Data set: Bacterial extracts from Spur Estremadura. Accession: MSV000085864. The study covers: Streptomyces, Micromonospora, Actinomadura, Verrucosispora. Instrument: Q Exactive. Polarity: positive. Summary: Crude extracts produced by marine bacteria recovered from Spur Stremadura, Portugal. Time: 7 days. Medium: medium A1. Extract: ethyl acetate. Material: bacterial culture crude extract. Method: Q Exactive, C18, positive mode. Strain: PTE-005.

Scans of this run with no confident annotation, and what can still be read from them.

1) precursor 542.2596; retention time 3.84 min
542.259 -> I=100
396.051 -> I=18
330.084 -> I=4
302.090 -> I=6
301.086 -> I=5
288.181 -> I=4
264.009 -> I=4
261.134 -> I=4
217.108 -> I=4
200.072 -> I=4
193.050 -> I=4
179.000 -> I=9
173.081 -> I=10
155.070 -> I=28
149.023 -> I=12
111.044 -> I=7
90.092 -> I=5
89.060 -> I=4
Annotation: Low-mass fragments fit 155.070 C8H11O3+, 111.044 C6H7O2+, 90.092 C4H12NO+, 89.060 C4H9O2+.

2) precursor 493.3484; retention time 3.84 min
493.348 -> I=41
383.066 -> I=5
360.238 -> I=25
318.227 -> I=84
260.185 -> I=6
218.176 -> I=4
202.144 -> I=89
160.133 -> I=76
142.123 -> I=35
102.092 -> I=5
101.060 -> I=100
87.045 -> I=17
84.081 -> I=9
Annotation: Candidate ion formulas, none certain: C24H49N2O8+ (score 0.39, explains 86%). Low-mass fragments fit 160.133 C8H18NO2+, 142.123 C8H16NO+, 102.092 C5H12NO+, 101.060 C5H9O2+, 87.045 C4H7O2+, 84.081 C5H10N+.

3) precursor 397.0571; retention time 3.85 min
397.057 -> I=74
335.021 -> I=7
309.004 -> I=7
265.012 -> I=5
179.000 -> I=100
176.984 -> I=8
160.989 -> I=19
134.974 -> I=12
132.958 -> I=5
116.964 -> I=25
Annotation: Candidate ion formulas, none certain: C15H20NaO7P2+ (score 0.13, explains 82%).

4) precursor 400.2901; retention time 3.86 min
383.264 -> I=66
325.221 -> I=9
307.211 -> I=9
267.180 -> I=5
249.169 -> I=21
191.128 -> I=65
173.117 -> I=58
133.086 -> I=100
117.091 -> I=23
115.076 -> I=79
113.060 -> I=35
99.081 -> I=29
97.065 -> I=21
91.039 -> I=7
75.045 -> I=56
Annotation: C18H42NO8+; most likely C18H38O8 as [M+NH4]+. No structure assigned.
Peak assignments: 383.264 C18H39O8+; 325.221 C15H33O7+; 307.211 C15H31O6+; 267.180 C12H27O6+; 191.128 C9H19O4+; 173.117 C9H17O3+; 133.086 C6H13O3+; 117.091 C6H13O2+; 115.076 C6H11O2+; 113.060 C6H9O2+; 99.081 C6H11O+; 97.065 C6H9O+; 91.039 C3H7O3+; 75.045 C3H7O2+

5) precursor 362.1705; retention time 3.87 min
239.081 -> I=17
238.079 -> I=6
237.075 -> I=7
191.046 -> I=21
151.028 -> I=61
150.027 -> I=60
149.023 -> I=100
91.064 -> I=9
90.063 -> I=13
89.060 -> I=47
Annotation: Best ion formula, uncertain: C16H26NO8+. The selected precursor is its M+2 isotope peak.

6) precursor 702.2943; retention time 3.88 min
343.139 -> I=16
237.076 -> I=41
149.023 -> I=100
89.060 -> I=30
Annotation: Candidate ion formulas, none certain: C30H49NNaO16+ (score 0.36, explains 100%); C25H53NO19P+ (score 0.17, explains 100%); C32H48NO16+ (score 0.11, explains 100%). Low-mass fragments fit 89.060 C4H9O2+.

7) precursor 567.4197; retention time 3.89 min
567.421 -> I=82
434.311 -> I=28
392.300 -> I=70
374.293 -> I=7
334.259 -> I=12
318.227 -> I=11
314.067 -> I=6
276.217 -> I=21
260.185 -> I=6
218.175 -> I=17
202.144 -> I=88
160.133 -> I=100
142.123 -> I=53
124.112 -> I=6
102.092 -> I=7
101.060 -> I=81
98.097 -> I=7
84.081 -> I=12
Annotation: Low-mass fragments fit 160.133 C8H18NO2+, 142.123 C8H16NO+, 124.112 C8H14N+, 102.092 C5H12NO+, 101.060 C5H9O2+, 98.097 C6H12N+, 84.081 C5H10N+.

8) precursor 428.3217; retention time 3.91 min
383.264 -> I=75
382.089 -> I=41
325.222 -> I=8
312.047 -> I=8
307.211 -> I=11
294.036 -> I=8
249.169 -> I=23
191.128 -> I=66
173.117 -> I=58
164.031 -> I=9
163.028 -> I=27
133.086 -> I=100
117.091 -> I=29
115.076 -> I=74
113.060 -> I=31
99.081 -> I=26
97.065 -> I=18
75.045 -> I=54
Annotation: Neutral losses: C2H7N to 383.264. Low-mass fragments fit 173.117 C9H17O3+, 133.086 C6H13O3+, 117.091 C6H13O2+, 115.076 C6H11O2+, 113.060 C6H9O2+, 99.081 C6H11O+, 97.065 C6H9O+, 75.045 C3H7O2+.

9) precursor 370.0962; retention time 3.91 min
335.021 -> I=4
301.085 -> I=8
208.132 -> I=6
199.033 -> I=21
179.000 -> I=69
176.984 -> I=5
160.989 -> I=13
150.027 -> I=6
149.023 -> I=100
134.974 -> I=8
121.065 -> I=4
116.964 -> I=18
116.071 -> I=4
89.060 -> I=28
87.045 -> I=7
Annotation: Low-mass fragments fit 89.060 C4H9O2+, 87.045 C4H7O2+.

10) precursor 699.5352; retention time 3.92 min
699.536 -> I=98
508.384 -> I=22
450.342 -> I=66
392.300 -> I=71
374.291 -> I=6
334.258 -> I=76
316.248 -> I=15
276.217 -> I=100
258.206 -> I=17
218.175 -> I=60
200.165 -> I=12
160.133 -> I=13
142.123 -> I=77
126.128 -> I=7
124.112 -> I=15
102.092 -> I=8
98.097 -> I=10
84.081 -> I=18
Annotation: Low-mass fragments fit 160.133 C8H18NO2+, 142.123 C8H16NO+, 126.128 C8H16N+, 124.112 C8H14N+, 102.092 C5H12NO+, 98.097 C6H12N+, 84.081 C5H10N+.

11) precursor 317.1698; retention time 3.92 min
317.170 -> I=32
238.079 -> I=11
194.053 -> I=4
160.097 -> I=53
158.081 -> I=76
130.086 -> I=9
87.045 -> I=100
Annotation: Candidate ion formulas, none certain: C14H25N2O6+ (score 0.23, explains 86%). Low-mass fragments fit 160.097 C7H14NO3+, 158.081 C7H12NO3+, 130.086 C6H12NO2+, 87.045 C4H7O2+.

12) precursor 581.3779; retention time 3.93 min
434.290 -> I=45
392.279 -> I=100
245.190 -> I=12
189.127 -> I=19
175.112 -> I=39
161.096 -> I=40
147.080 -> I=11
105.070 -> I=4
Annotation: Candidate ion formulas, none certain: C31H53N2O8+ (score 0.15, explains 95%).

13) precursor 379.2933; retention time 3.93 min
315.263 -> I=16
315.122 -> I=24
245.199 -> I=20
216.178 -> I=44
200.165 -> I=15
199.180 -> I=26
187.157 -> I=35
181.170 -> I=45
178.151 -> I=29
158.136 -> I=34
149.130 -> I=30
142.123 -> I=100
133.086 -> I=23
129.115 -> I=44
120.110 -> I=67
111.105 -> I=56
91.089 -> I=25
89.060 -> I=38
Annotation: Low-mass fragments fit 142.123 C8H16NO+, 133.086 C6H13O3+, 89.060 C4H9O2+.

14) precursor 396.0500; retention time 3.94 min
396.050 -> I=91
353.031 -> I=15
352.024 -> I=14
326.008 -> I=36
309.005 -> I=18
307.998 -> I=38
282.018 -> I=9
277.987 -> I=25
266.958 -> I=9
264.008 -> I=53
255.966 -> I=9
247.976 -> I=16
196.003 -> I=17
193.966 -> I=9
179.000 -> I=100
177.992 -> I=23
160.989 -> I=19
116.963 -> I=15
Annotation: Likely iron adduct ion: FeC17H19NO5Na+.

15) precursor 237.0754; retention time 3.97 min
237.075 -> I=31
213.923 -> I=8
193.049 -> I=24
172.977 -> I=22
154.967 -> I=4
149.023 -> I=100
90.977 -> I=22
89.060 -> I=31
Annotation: Best ion formula, uncertain: C12H13O5+.
Possible structures (probability): 2-[2-(2-hydroxyethoxy)ethoxycarbonyl]benzoic acid, O=C(O)c1ccccc1C(=O)OCCOCCO as [M+H-H2O]+: 0.30; O=C1OCCOCCOC(=O)c2ccccc21 as [M+H]+: 0.06; bis(2-hydroxyethyl) benzene-1,2-dicarboxylate, O=C(OCCO)c1ccccc1C(=O)OCCO as [M+H-H2O]+: 0.05; O=C1OCCOCCOC(=O)c2ccc1cc2 as [M+H]+: 0.04; 2-(2-ethenoxyethoxycarbonyl)benzoic acid, C=COCCOC(=O)c1ccccc1C(=O)O as [M+H]+: 0.04; other: 0.51
Peak assignments: 237.075 C12H13O5+ precursor; 193.049 C10H9O4+; 149.023 C8H5O3+; 89.060 C4H9O2+

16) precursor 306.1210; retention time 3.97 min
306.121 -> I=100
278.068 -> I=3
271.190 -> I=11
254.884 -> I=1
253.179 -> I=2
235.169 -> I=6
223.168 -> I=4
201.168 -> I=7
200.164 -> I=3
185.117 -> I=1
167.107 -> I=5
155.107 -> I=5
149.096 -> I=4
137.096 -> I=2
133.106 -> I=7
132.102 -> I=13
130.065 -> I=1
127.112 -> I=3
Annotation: Composition C16H17N3NaO2+; not identified further. Another ion of the same compound would help confirm this.

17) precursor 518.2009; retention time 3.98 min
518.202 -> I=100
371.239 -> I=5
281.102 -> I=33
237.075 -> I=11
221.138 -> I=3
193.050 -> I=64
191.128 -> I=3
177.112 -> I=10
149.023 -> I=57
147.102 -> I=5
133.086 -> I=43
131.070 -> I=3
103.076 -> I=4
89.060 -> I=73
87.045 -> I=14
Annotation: Low-mass fragments fit 147.102 C7H15O3+, 133.086 C6H13O3+, 103.076 C5H11O2+, 89.060 C4H9O2+, 87.045 C4H7O2+.

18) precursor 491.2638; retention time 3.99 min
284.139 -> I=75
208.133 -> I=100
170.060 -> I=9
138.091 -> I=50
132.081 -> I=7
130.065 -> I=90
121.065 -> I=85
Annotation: Best ion formula, uncertain: C28H35N4O4+.
Peak assignments: 284.139 C16H18N3O2+; 208.133 C12H18NO2+; 170.060 C11H8NO+; 138.091 C8H12NO+; 132.081 C9H10N+; 130.065 C9H8N+; 121.065 C8H9O+

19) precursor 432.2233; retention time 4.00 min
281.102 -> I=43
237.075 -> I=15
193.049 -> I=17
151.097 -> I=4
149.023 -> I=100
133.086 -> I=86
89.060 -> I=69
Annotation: C20H34NO9+; most likely C20H30O9 as [M+NH4]+. No structure assigned.
Possible structures for C20H30O9 [M+NH4]+ (probability): CCOCCOCCOC(=O)c1ccccc1C(=O)OCCOCCOCCO (in silico): 0.12; CCC(CO)(CO)COC(=O)c1ccccc1C(=O)OCCOCCOCCO: 0.10; other: 0.78
Peak assignments: 237.075 C12H13O5+; 193.049 C10H9O4+; 151.097 C6H15O4+; 149.023 C8H5O3+; 133.086 C6H13O3+; 89.060 C4H9O2+

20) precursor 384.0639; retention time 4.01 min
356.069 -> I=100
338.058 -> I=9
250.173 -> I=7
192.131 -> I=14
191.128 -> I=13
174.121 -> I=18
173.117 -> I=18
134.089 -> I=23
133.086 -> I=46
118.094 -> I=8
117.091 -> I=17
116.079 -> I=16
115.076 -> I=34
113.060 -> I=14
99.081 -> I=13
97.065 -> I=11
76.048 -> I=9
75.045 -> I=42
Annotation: Neutral losses: CO to 356.069. Low-mass fragments fit 173.117 C9H17O3+, 133.086 C6H13O3+, 117.091 C6H13O2+, 115.076 C6H11O2+, 113.060 C6H9O2+, 99.081 C6H11O+, 97.065 C6H9O+, 75.045 C3H7O2+.

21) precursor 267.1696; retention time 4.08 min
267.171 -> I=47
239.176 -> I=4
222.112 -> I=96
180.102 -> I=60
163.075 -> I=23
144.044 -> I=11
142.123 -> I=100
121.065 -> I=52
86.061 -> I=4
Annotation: Candidate ion formulas, none certain: C14H23N2O3+ (score 0.33, explains 96%). Neutral losses: C2H7N to 222.112. Low-mass fragments fit 142.123 C8H16NO+, 121.065 C8H9O+.

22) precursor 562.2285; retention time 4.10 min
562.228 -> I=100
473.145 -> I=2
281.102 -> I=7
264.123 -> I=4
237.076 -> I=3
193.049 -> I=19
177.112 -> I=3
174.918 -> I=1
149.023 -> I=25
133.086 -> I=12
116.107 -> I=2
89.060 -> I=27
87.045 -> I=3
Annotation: Candidate ion formulas, none certain: C28H36NO11+ (score 0.82, explains 92%). Assuming C28H36NO11+: fragments: 473.145 C24H25O10+, 281.102 C14H17O6+, 264.123 C14H18NO4+, 237.076 C12H13O5+, 193.049 C10H9O4+, 177.112 C8H17O4+, 149.023 C8H5O3+, 133.086 C6H13O3+, 89.060 C4H9O2+, 87.045 C4H7O2+.

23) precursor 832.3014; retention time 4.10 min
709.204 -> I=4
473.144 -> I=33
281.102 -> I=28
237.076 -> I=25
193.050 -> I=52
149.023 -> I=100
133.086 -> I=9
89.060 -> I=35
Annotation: C40H50NO18+; most likely C40H46O18 as [M+NH4]+. No structure assigned.
Possible structures for C40H46O18 [M+NH4]+ (probability): O=C(OCCOCCO)c1ccc(C(=O)OCCOCCOC(=O)c2ccc(C(=O)OCCOCCOC(=O)c3ccc(C(=O)OCCOCCO)cc3)cc2)cc1: 0.10; O=C(OCCOCCO)c1ccccc1C(=O)OCCOCCOC(=O)c1ccccc1C(=O)OCCOCCOC(=O)c1ccccc1C(=O)OCCOCCO (in silico): 0.06; O=C(OCCOCCOCCO)c1ccccc1C(=O)OCCOC(=O)c1ccccc1C(=O)OCCOC(=O)c1ccccc1C(=O)OCCOCCOCCO (in silico): 0.03; other: 0.81
Peak assignments: 473.144 C24H25O10+; 281.102 C14H17O6+; 237.076 C12H13O5+; 193.050 C10H9O4+; 149.023 C8H5O3+; 133.086 C6H13O3+; 89.060 C4H9O2+

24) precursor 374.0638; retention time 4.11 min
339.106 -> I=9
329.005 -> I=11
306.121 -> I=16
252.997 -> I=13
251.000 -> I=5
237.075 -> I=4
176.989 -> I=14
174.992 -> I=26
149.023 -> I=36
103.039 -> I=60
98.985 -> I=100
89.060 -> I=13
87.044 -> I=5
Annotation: Low-mass fragments fit 103.039 C4H7O3+, 89.060 C4H9O2+.

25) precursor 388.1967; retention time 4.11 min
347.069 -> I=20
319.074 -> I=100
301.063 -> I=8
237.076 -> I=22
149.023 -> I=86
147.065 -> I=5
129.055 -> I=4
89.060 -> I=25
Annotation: C18H30NO8+; most likely C18H26O8 as [M+NH4]+. No structure assigned. Much of the strong signal is not assigned to this ion.
